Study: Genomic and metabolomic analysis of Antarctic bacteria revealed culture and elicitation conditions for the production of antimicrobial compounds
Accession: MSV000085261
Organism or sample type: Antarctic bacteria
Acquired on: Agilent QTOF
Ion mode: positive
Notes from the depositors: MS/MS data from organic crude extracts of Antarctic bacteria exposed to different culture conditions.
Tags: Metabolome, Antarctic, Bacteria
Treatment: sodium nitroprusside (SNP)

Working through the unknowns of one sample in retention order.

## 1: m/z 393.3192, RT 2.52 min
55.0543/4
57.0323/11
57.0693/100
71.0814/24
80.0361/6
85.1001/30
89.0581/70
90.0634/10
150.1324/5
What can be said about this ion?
[M+H]+ of C21H44O6; a weak lead is 2-[2-[2-[2-(2-undecoxyethoxy)ethoxy]ethoxy]ethoxy]ethanol, CCCCCCCCCCCOCCOCCOCCOCCOCCO or something close to it. Likely class: Organooxygen compounds.
Annotated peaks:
- 85.1001: C6H13+
- 57.0693: C4H9+
- 57.0323: C3H5O+
- 55.0543: C4H7+
Chance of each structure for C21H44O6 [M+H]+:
- 2-[2-[2-[2-(2-undecoxyethoxy)ethoxy]ethoxy]ethoxy]ethanol, CCCCCCCCCCCOCCOCCOCCOCCOCCO 55%
- CCCCCCCCCCOCCOCCOCCOCCOCCOC 5%
- CCCCCCC(C)CCCOCCOCCOCCOCCOCCO 4%
- not listed 36%

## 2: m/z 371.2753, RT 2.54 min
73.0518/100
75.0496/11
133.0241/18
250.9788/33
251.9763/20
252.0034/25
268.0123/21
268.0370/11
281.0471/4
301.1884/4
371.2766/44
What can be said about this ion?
Best ion formula, uncertain: C19H40NaO5+. This ion alone may not settle the call. Much of the strong signal is not assigned to this ion.

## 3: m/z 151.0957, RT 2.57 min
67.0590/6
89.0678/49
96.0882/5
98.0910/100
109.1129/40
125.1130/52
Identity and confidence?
Composition C6H15O4+; not identified further. A better scan would help confirm this. Much of the strong signal is not assigned to this ion.

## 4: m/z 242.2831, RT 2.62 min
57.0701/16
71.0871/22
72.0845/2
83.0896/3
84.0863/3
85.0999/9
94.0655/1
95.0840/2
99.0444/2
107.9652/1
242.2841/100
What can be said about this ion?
Composition C16H36N+; not identified further. A better scan would help confirm this.

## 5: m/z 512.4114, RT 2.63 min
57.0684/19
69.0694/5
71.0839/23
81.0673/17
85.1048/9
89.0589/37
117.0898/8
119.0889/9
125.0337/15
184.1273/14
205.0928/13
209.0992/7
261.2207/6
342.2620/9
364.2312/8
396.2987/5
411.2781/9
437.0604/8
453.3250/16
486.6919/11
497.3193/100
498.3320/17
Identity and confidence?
Composition C26H58NO8+; not identified further. A better scan would help confirm this. Much of the strong signal is not assigned to this ion.

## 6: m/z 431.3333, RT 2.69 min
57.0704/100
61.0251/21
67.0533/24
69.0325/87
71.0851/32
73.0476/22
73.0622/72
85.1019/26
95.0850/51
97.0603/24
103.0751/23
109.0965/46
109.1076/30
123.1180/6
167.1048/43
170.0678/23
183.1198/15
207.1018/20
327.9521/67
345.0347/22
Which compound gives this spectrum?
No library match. No formula scored well. Fragments with one fitting formula: 123.1180 C9H15+, 85.1019 C6H13+, 71.0851 C5H11+, 57.0704 C4H9+.

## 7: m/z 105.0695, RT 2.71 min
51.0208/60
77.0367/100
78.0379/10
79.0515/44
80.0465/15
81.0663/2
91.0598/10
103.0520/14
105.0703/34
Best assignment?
Composition C8H9+; not identified further. A better scan would help confirm this. Much of the strong signal is not assigned to this ion.

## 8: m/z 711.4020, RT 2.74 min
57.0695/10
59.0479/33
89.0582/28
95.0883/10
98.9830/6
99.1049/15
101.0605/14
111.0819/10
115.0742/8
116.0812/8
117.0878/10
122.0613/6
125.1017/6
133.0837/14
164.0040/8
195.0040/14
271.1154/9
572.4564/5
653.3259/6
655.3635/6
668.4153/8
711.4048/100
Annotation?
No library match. No formula scored well. Fragments with one fitting formula: 89.0582 C4H9O2+, 59.0479 C3H7O+, 57.0695 C4H9+. Possible markers: 89.0582 (polyethylene glycol unit).

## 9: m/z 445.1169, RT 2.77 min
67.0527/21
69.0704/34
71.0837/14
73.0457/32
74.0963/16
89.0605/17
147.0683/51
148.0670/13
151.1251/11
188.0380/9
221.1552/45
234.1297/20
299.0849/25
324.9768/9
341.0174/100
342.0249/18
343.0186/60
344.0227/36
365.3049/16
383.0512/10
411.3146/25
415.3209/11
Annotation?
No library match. No formula scored well. Fragments with one fitting formula: 89.0605 C4H9O2+, 74.0963 C4H12N+, 71.0837 C5H11+, 69.0704 C5H9+. Possible markers: 89.0605 (polyethylene glycol unit).

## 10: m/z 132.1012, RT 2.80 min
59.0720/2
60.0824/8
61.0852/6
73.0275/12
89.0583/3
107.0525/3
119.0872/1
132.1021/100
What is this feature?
Composition C6H14NO2+; not identified further. A better scan would help confirm this.

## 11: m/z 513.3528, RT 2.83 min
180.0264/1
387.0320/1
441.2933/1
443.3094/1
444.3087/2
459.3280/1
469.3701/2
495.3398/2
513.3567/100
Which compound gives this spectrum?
Best ion formula, uncertain: C30H50NaO5+.

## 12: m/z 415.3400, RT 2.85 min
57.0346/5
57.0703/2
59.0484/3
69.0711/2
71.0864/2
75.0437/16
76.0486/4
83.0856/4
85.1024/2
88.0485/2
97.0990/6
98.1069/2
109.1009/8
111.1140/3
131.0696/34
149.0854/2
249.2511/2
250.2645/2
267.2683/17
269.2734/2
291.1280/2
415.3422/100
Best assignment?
C24H47O5+; most likely C24H46O5 as [M+H]+. No structure assigned.
Annotated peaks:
- 415.3422: precursor
- 267.2683: C18H35O+
- 131.0696: C6H11O3+
- 109.1009: C8H13+
- 85.1024: C6H13+
- 83.0856: C6H11+
- 75.0437: C3H7O2+
- 71.0864: C5H11+
- 69.0711: C5H9+
- 59.0484: C3H7O+
- 57.0703: C4H9+
- 57.0346: C3H5O+

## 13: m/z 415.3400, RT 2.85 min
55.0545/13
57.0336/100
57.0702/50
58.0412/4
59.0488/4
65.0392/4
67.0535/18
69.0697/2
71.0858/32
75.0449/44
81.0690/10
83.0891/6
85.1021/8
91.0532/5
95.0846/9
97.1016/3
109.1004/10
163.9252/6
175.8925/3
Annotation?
C24H47O5+; most likely C24H46O5 as [M+H]+. No structure assigned.
Annotated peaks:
- 109.1004: C8H13+
- 95.0846: C7H11+
- 91.0532: C7H7+
- 85.1021: C6H13+
- 81.0690: C6H9+
- 75.0449: C3H7O2+
- 71.0858: C5H11+
- 67.0535: C5H7+
- 59.0488: C3H7O+
- 57.0702: C4H9+
- 57.0336: C3H5O+
- 55.0545: C4H7+
Chance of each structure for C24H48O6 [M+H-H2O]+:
- 3-(2,3-Dihydroxypropoxy)-2-hydroxypropyl stearate, CCCCCCCCCCCCCCCCCC(=O)OCC(O)COCC(O)CO 11%
- [2-(2,3-dihydroxypropoxy)-3-hydroxypropyl] octadecanoate, CCCCCCCCCCCCCCCCCC(=O)OCC(CO)OCC(O)CO 3%
- not listed 86%

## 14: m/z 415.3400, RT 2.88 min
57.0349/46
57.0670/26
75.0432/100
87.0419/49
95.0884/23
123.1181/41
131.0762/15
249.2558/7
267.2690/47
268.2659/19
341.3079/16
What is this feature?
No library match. Ranked ion formulas (unconfirmed): C25H43N4O+, score 0.36. Fragments with one fitting formula: 123.1181 C9H15+, 75.0432 C3H7O2+, 57.0349 C3H5O+.

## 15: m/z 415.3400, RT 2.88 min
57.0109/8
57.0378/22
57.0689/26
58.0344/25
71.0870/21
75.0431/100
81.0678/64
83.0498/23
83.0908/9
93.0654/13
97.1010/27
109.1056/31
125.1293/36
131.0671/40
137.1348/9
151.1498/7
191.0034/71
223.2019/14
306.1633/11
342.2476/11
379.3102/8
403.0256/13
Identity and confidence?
Best ion formula, uncertain: C24H47O5+. Much of the strong signal is not assigned to this ion.
